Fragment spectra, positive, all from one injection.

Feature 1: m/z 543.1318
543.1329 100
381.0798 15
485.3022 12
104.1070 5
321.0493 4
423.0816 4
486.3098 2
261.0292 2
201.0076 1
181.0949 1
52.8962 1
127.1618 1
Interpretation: The ion is C21H28NaO15+. A better scan would help confirm this. tR 15 s.

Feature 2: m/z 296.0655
104.1070 100 C5H14NO+ choline
236.9926 27 C5H11KO6P+ (piece *CCOP(=O)([O-])OCC(O)CO)
296.0658 24 C8H20KNO6P+ (precursor)
86.0965 17 C5H12N+
105.1103 3
Interpretation: Likely Glycero-3-phosphocholine, C[N+](C)(C)CCOP(=O)([O-])OCC(O)CO (C8H20NO6P, [M+K]+). Class: Glycerophospholipids. tR 16 s.
Possible structures for C8H20NO6P [M+K]+ (probability): 0.87 Glycero-3-phosphocholine, C[N+](C)(C)CCOP(=O)([O-])OCC(O)CO; 0.13 something else

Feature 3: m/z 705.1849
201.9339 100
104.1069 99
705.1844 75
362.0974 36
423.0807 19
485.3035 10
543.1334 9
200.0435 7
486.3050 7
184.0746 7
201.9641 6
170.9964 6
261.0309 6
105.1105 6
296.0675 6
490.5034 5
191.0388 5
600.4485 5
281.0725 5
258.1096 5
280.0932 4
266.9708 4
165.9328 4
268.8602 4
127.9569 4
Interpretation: The ion is C27H38NaO20+. A better scan would help confirm this. Some main peaks are unassigned, so the spectrum may be mixed. tR 16 s.

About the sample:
Organism or sample type: Mus musculus
Mass spectrometer: Q Exactive
Material: stomach
Method: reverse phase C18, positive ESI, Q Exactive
Extract: methanol-water (1:1)
Dataset: ABX 3D Mouse Plates 1-16
Keywords: 3DMouse
Repository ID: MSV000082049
